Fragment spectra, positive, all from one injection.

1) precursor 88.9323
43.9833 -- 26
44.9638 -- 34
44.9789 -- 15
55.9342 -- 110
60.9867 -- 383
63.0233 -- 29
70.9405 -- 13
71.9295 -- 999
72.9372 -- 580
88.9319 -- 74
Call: Reads as inorganic or metal-containing ion. Confidence 0.80.

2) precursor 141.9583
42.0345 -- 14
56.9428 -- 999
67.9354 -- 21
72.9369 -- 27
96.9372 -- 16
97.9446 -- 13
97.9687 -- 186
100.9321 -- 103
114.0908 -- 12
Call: Reads as inorganic or metal-containing ion. Confidence 0.80.

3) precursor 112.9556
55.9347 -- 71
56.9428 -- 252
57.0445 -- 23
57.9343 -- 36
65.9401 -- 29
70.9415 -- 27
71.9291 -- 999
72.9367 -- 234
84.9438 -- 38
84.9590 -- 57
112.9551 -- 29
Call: Reads as inorganic or metal-containing ion. Confidence 0.80.

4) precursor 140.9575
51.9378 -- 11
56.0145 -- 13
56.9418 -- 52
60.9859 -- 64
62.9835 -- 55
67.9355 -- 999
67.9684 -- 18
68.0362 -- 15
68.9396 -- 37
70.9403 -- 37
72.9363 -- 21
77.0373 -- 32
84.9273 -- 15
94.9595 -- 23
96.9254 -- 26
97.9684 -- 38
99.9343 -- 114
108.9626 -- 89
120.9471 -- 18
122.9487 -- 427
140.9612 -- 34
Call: Reads as inorganic or metal-containing ion. Confidence 0.80.

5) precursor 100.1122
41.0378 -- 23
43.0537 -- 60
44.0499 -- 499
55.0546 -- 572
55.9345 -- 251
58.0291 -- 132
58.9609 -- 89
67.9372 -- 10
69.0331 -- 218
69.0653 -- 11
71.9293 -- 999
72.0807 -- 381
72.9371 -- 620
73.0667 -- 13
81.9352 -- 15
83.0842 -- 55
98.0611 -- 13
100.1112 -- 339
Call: Ion C6H14N+, likely [M+H]+ of C6H13N; structure open. Much of the strong signal is not assigned to this ion.

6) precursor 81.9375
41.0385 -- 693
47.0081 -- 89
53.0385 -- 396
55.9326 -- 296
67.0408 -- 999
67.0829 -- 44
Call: Unassigned.

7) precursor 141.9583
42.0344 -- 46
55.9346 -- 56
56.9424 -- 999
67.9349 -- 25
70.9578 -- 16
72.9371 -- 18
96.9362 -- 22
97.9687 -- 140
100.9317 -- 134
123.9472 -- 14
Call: Reads as inorganic or metal-containing ion. Confidence 0.80.

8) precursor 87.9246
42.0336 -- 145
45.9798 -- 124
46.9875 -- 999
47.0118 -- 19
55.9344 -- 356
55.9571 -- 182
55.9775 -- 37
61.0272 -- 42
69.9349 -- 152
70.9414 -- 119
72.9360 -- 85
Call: Reads as inorganic or metal-containing ion. Confidence 0.80.

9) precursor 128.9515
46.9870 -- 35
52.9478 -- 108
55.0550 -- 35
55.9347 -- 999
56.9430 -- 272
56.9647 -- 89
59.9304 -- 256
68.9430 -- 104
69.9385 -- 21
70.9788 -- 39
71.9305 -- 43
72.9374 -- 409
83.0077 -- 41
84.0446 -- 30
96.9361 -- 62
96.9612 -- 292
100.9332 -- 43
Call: Reads as inorganic or metal-containing ion. Confidence 0.80.

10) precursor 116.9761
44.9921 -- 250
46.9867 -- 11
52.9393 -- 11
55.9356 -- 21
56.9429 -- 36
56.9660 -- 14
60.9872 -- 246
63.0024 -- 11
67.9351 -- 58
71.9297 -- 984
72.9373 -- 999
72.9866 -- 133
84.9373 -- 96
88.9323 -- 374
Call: Reads as inorganic or metal-containing ion. Confidence 0.80.

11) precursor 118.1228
42.0342 -- 21
44.0502 -- 947 = C2H6N+ (C4H10O lost)
45.0341 -- 423 = C2H5O+ (C4H11N lost)
46.0653 -- 146 = C2H8N+ (C4H8O lost)
53.9390 -- 18
55.9347 -- 67
58.0654 -- 693 = C3H8N+ (C3H8O lost)
59.0731 -- 999
60.9854 -- 18
67.9353 -- 40
68.9349 -- 42
70.0647 -- 72 = C4H8N+ (C2H8O lost)
71.9289 -- 179
72.0812 -- 729 = C4H10N+ (C2H6O lost)
72.9370 -- 268
73.9377 -- 76
74.0969 -- 321 = C4H12N+ (C2H4O lost)
76.9306 -- 18
90.0932 -- 15
100.1124 -- 538 = C6H14N+ (H2O lost)
102.0532 -- 26
118.1224 -- 455 = precursor
Call: Likely N,N-Diethylethanolamine, CCN(CC)CCO (C6H15NO, [M+H]+). Class: Organonitrogen compounds. Confidence 0.79.
Chance of each structure for C6H15NO [M+H]+: N,N-Diethylethanolamine, CCN(CC)CCO (0.79) | none of these (0.21)

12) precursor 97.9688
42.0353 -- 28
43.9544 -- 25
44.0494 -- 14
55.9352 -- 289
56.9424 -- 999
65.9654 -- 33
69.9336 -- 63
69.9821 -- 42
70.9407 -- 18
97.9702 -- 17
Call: Reads as inorganic or metal-containing ion. Confidence 0.80.

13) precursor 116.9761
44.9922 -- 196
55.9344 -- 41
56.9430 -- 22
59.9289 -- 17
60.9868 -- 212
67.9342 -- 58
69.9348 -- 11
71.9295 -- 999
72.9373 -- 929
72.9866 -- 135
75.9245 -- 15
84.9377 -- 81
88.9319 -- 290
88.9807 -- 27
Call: Reads as inorganic or metal-containing ion. Confidence 0.80.

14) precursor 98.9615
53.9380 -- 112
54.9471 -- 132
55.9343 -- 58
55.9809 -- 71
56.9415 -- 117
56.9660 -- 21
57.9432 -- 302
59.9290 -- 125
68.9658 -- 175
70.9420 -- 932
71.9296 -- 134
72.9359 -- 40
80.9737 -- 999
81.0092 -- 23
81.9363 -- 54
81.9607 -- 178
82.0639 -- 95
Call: Reads as inorganic or metal-containing ion. Confidence 0.80.

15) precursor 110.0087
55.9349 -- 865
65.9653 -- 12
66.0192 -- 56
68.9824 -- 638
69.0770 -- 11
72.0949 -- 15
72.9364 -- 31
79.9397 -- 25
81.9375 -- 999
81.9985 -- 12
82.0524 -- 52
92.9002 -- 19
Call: Reads as inorganic or metal-containing ion. Confidence 0.80.

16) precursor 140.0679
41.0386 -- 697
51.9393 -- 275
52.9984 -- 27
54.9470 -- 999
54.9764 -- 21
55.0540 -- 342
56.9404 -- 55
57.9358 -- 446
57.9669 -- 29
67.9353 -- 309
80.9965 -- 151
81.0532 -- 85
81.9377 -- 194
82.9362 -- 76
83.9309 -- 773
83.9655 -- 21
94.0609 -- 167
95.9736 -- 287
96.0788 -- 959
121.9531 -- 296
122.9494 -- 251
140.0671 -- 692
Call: Ion formula probably C5H11NNaO2+. The call may need more than this one scan. Much of the strong signal is not assigned to this ion.

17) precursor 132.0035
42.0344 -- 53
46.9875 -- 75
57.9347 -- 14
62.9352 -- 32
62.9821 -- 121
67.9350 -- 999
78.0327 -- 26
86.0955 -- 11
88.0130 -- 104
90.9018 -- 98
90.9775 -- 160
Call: Reads as inorganic or metal-containing ion. Confidence 0.80.

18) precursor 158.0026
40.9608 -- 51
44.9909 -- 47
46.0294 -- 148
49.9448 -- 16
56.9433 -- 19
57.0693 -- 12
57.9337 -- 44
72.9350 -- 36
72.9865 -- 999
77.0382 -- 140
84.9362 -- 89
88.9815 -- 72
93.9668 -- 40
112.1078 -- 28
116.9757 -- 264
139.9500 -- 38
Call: Reads as inorganic or metal-containing ion. Confidence 0.80.

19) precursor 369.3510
69.0696 -- 367 = C5H9+
71.0848 -- 360 = C5H11+
79.0530 -- 125
81.0689 -- 374 = C6H9+
83.0863 -- 183 = C6H11+
95.0857 -- 184 = C7H11+
96.0867 -- 169
97.1006 -- 350 = C7H13+
107.0856 -- 250 = C8H11+
109.1006 -- 291 = C8H13+
123.1169 -- 240 = C9H15+
133.1001 -- 104 = C10H13+
135.1168 -- 280 = C10H15+
147.1149 -- 324
149.1310 -- 118
161.1305 -- 675
187.1466 -- 103 = C14H19+
245.2243 -- 146 = C18H29+
261.0655 -- 130
307.3005 -- 130
313.2879 -- 193 = C23H37+ (C4H8 lost)
369.3510 -- 999 = precursor
Call: Ion formula C27H45+; adduct and structure open. Confidence 0.94.
Chance of each structure: CC(C)CCCC(C)C1CCC2C3C=CC4=CCCCC4(C)C3CCC12C as [M+H]+ (0.20) | Cholesterol, CC(C)CCCC(C)C1CCC2C3CC=C4CC(O)CCC4(C)C3CCC12C as [M+H-H2O]+ (0.06) | none of these (0.74)

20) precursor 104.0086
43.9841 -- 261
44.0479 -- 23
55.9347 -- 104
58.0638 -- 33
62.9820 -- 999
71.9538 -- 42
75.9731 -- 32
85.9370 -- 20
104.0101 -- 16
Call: Reads as inorganic or metal-containing ion. Confidence 0.80.

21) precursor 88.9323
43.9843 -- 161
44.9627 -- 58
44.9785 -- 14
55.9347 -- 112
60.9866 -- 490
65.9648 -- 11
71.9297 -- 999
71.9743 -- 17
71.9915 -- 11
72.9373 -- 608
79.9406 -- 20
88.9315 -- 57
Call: Reads as inorganic or metal-containing ion. Confidence 0.80.

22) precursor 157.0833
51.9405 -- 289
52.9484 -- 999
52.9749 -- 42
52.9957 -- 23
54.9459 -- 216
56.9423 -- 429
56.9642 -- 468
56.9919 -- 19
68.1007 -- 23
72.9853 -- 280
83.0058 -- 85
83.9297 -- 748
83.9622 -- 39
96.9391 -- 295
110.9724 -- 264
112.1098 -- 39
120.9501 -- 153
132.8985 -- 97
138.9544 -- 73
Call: Reads as inorganic or metal-containing ion. Confidence 0.80.

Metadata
Organism: Homo sapiens
MS platform: 6545 Q-TOF LC/MS
Study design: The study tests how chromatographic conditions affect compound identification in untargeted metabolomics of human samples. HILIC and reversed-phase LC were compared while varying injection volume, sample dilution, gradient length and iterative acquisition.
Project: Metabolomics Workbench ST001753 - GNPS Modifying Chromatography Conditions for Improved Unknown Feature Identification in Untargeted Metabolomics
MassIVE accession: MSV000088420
